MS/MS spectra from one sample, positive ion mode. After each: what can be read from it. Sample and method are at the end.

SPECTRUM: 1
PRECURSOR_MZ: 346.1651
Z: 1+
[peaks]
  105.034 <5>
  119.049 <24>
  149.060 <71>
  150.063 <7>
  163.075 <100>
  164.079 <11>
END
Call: Tentatively 2-(2-benzoyloxyethoxy)ethyl 4-methylbenzoate, Cc1ccc(C(=O)OCCOCCOC(=O)c2ccccc2)cc1 or a related isomer (C19H20O5, [M+NH4]+). Class: Benzene and substituted derivatives. tR 245 s.
Peak formulas, by exact mass: 163.075 C10H11O2+; 149.060 C9H9O2+; 119.049 C8H7O+; 105.034 C7H5O+
Possible structures for C19H20O5 [M+NH4]+ (probability): 2-(2-benzoyloxyethoxy)ethyl 4-methylbenzoate, Cc1ccc(C(=O)OCCOCCOC(=O)c2ccccc2)cc1: 0.39; Cc1cccc(C(=O)OCCOCCOC(=O)c2ccccc2)c1 (in silico): 0.04; something else: 0.57

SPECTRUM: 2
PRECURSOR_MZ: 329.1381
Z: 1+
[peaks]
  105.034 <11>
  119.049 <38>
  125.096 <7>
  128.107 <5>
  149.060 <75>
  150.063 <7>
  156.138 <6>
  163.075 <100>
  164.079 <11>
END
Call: Tentatively 2-(2-benzoyloxyethoxy)ethyl 4-methylbenzoate, Cc1ccc(C(=O)OCCOCCOC(=O)c2ccccc2)cc1 (C19H20O5, [M+H]+). tR 245 s.
Peak formulas, by exact mass: 163.075 C10H11O2+; 149.060 C9H9O2+; 125.096 C8H13O+; 119.049 C8H7O+; 105.034 C7H5O+
Possible structures for C19H20O5 [M+H]+ (probability): 2-(2-benzoyloxyethoxy)ethyl 4-methylbenzoate, Cc1ccc(C(=O)OCCOCCOC(=O)c2ccccc2)cc1: 0.60; something else: 0.40

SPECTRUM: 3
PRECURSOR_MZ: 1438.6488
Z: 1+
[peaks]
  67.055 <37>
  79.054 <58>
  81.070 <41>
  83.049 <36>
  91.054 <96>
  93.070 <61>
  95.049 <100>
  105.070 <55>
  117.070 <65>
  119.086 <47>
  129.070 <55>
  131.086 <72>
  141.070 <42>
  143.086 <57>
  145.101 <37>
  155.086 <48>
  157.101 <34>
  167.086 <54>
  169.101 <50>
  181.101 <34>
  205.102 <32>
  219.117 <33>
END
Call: By mass alone: 169.101 C13H13+, 157.101 C12H13+, 155.086 C12H11+, 145.101 C11H13+, 143.086 C11H11+, 141.070 C11H9+, 131.086 C10H11+, 129.070 C10H9+, 119.086 C9H11+, 117.070 C9H9+, 105.070 C8H9+, 93.070 C7H9+, 91.054 C7H7+, 81.070 C6H9+, 79.054 C6H7+, 67.055 C5H7+. Commonly read as 91.054 (benzyl or tropylium), though other structures fit. tR 247 s.

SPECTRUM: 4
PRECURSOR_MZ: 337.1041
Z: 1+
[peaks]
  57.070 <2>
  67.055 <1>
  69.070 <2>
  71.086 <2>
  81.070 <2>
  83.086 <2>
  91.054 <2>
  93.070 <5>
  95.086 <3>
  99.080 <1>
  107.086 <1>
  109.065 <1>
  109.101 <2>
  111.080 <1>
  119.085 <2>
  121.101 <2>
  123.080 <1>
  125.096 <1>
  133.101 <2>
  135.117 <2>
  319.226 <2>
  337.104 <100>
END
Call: Ion C18H18NaO5+, likely [M+Na]+ of C18H18O5; structure open. tR 246 s.
Peak formulas, by exact mass: 337.104 C18H18NaO5+ precursor; 135.117 C10H15+; 133.101 C10H13+; 125.096 C8H13O+; 123.080 C8H11O+; 121.101 C9H13+; 119.085 C9H11+; 111.080 C7H11O+; 109.101 C8H13+; 109.065 C7H9O+; 107.086 C8H11+; 99.080 C6H11O+; 95.086 C7H11+; 93.070 C7H9+; 91.054 C7H7+; 83.086 C6H11+; 81.070 C6H9+; 71.086 C5H11+; 69.070 C5H9+; 67.055 C5H7+; 57.070 C4H9+

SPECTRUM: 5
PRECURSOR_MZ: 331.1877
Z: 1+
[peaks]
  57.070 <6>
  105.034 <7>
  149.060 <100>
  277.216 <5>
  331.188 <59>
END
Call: Tentatively 2-(2-heptoxyethoxy)ethyl benzoate, CCCCCCCOCCOCCOC(=O)c1ccccc1 (C18H28O4, [M+Na]+). A better scan would help confirm this. tR 246 s.
Peak formulas, by exact mass: 331.188 C18H28NaO4+ precursor; 149.060 C9H9O2+; 105.034 C7H5O+; 57.070 C4H9+
Possible structures for C18H28O4 [M+Na]+ (probability): 2-(2-heptoxyethoxy)ethyl benzoate, CCCCCCCOCCOCCOC(=O)c1ccccc1: 0.57; something else: 0.43

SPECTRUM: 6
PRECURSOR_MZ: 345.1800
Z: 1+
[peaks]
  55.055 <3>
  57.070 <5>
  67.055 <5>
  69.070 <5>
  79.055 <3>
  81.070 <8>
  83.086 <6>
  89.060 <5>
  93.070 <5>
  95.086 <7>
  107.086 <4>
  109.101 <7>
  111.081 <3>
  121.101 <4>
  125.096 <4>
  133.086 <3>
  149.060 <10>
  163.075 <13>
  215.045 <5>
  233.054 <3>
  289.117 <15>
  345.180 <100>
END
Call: Losses from the precursor: C4H8 to 289.117. By mass alone: 121.101 C9H13+, 109.101 C8H13+, 107.086 C8H11+, 95.086 C7H11+, 93.070 C7H9+, 89.060 C4H9O2+, 83.086 C6H11+, 81.070 C6H9+, 79.055 C6H7+, 69.070 C5H9+, 67.055 C5H7+, 57.070 C4H9+, 55.055 C4H7+. Commonly read as 89.060 (polyethylene glycol unit), though other structures fit. Ranked ion formulas (unconfirmed): C19H25N2O4+ (100% of fragment height). tR 247 s.

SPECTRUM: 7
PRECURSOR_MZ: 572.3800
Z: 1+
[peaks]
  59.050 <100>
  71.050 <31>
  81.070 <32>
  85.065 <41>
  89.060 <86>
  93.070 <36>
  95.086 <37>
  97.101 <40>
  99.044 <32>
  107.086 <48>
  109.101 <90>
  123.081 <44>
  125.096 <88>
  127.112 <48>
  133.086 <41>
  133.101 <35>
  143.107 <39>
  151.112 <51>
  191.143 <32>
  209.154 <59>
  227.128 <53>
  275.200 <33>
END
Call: Best ion formula, uncertain: C30H54NO9+. Another ion of the same compound would help confirm this. tR 248 s.
Peak formulas, by exact mass: 275.200 C18H27O2+; 227.128 C12H19O4+; 209.154 C13H21O2+; 191.143 C13H19O+; 151.112 C10H15O+; 143.107 C8H15O2+; 133.101 C10H13+; 133.086 C6H13O3+; 127.112 C8H15O+; 125.096 C8H13O+; 123.081 C8H11O+; 109.101 C8H13+; 107.086 C8H11+; 99.044 C5H7O2+; 97.101 C7H13+; 95.086 C7H11+; 93.070 C7H9+; 89.060 C4H9O2+; 85.065 C5H9O+; 81.070 C6H9+; 71.050 C4H7O+; 59.050 C3H7O+

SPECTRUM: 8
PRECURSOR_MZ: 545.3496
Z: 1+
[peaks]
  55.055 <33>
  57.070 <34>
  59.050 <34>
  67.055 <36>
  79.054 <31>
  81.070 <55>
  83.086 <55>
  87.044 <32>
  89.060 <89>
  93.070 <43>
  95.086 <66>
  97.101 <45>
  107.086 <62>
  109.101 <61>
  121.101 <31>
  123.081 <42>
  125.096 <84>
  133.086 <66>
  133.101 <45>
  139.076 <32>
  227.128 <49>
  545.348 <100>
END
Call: Best ion formula, uncertain: C32H49O7+. A better scan would help confirm this. tR 244 s.
Peak formulas, by exact mass: 545.348 C32H49O7+ precursor; 227.128 C12H19O4+; 139.076 C8H11O2+; 133.101 C10H13+; 125.096 C8H13O+; 123.081 C8H11O+; 121.101 C9H13+; 109.101 C8H13+; 107.086 C8H11+; 97.101 C7H13+; 95.086 C7H11+; 93.070 C7H9+; 87.044 C4H7O2+; 83.086 C6H11+; 81.070 C6H9+; 79.054 C6H7+; 67.055 C5H7+; 59.050 C3H7O+; 57.070 C4H9+; 55.055 C4H7+

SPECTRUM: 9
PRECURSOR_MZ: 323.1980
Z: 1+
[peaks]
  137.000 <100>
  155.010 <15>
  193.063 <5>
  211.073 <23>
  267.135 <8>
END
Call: Likely butyl 3-dibutoxyphosphorylpropanoate, CCCCOC(=O)CCP(=O)(OCCCC)OCCCC (C15H31O5P, [M+H]+). Class: Organic phosphonic acids and derivatives. tR 247 s.
Peak formulas, by exact mass: 267.135 C11H24O5P+ (loss of C4H8); 211.073 C7H16O5P+; 193.063 C7H14O4P+; 155.010 C3H8O5P+; 137.000 C3H6O4P+
Possible structures for C15H31O5P [M+H]+ (probability): butyl 3-dibutoxyphosphorylpropanoate, CCCCOC(=O)CCP(=O)(OCCCC)OCCCC: 0.73; something else: 0.27

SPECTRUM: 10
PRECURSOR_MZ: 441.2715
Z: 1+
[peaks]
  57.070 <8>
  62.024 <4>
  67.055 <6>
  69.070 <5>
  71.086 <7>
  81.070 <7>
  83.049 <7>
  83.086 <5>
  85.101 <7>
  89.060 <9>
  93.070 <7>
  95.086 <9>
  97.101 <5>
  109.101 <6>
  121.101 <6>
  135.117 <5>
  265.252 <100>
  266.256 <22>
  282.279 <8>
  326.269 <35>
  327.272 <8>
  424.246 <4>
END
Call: Ranked ion formulas (unconfirmed): C21H37N4O6+ (88% of fragment height). The first would be C21H36N4O6 as [M+H]+. Assuming C21H37N4O6+: fragment formulas: 424.246 C21H34N3O6+, 326.269 C19H36NO3+, 282.279 C18H36NO+, 265.252 C18H33O+, 135.117 C10H15+, 121.101 C9H13+, 109.101 C8H13+, 97.101 C7H13+, 95.086 C7H11+, 93.070 C7H9+, 85.101 C6H13+, 83.086 C6H11+, 83.049 C5H7O+, 81.070 C6H9+, 71.086 C5H11+, 69.070 C5H9+, 67.055 C5H7+, 62.024 CH4NO2+, 57.070 C4H9+. tR 244 s.

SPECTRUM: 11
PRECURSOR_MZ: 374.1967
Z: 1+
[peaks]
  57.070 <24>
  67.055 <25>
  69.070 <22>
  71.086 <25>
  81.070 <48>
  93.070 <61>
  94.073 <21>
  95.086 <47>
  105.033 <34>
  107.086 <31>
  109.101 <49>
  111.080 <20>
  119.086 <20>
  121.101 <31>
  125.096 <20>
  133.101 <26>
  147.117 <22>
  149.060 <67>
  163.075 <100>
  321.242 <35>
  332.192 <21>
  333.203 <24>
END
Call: By mass alone: 147.117 C11H15+, 133.101 C10H13+, 121.101 C9H13+, 119.086 C9H11+, 109.101 C8H13+, 107.086 C8H11+, 95.086 C7H11+, 93.070 C7H9+, 81.070 C6H9+, 71.086 C5H11+, 69.070 C5H9+, 67.055 C5H7+, 57.070 C4H9+. Ranked ion formulas (unconfirmed): C21H28NO5+ (83% of fragment height). tR 245 s.

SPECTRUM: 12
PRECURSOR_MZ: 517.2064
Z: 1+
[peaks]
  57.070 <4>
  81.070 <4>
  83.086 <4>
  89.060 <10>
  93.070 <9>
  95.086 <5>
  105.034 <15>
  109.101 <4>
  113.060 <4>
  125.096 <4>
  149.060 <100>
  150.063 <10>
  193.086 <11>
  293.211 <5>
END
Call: Best ion formula, uncertain: C27H33O10+. tR 246 s.
Peak formulas, by exact mass: 193.086 C11H13O3+; 149.060 C9H9O2+; 125.096 C8H13O+; 113.060 C6H9O2+; 109.101 C8H13+; 105.034 C7H5O+; 95.086 C7H11+; 93.070 C7H9+; 89.060 C4H9O2+; 83.086 C6H11+; 81.070 C6H9+; 57.070 C4H9+
Possible structures for C27H32O10 [M+H]+ (probability): O=C(CCCC(=O)OCCOCCOC(=O)c1ccccc1)OCCOCCOC(=O)c1ccccc1 (in silico): 0.11; something else: 0.89

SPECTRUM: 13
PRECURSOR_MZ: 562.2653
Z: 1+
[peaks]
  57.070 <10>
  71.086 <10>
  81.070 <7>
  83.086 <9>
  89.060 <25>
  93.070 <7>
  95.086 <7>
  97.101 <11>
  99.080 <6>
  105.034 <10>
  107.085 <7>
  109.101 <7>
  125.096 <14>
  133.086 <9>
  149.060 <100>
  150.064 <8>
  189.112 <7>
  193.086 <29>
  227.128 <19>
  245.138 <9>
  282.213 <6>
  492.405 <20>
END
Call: Best ion formula, uncertain: C29H40NO10+. tR 246 s.
Peak formulas, by exact mass: 245.138 C12H21O5+; 227.128 C12H19O4+; 193.086 C11H13O3+; 189.112 C9H17O4+; 149.060 C9H9O2+; 133.086 C6H13O3+; 125.096 C8H13O+; 109.101 C8H13+; 107.085 C8H11+; 105.034 C7H5O+; 99.080 C6H11O+; 97.101 C7H13+; 95.086 C7H11+; 93.070 C7H9+; 89.060 C4H9O2+; 83.086 C6H11+; 81.070 C6H9+; 71.086 C5H11+; 57.070 C4H9+

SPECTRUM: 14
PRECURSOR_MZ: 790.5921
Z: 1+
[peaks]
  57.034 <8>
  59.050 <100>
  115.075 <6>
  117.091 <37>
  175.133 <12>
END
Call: Likely CC(O)COC(C)COC(C)COC(C)COC(C)COC(C)COC(C)COC(C)COC(C)COC(C)COC(C)COC(C)COC(C)CO (C39H80O14, [M+NH4]+). tR 246 s.
Peak formulas, by exact mass: 175.133 C9H19O3+; 117.091 C6H13O2+; 115.075 C6H11O2+; 59.050 C3H7O+; 57.034 C3H5O+
Possible structures for C39H80O14 [M+NH4]+ (probability): CC(O)COC(C)COC(C)COC(C)COC(C)COC(C)COC(C)COC(C)COC(C)COC(C)COC(C)COC(C)COC(C)CO: 0.76; something else: 0.24

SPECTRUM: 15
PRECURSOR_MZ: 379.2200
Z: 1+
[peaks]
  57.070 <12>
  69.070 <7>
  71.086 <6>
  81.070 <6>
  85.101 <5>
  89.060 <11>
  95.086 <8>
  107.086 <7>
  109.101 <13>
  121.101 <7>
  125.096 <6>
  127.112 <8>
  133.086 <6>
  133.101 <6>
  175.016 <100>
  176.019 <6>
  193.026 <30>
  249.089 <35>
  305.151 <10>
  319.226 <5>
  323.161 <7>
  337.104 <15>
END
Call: By mass alone: 133.101 C10H13+, 121.101 C9H13+, 109.101 C8H13+, 107.086 C8H11+, 95.086 C7H11+, 89.060 C4H9O2+, 85.101 C6H13+, 81.070 C6H9+, 71.086 C5H11+, 69.070 C5H9+, 57.070 C4H9+. tR 244 s.

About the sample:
Organism or sample type: Homo sapiens
Acquired on: Q Exactive
Sample metadata: extract: ethanol-water (9:1); method: C18 reverse phase, positive ESI, Q Exactive; material: feces; time: day 1
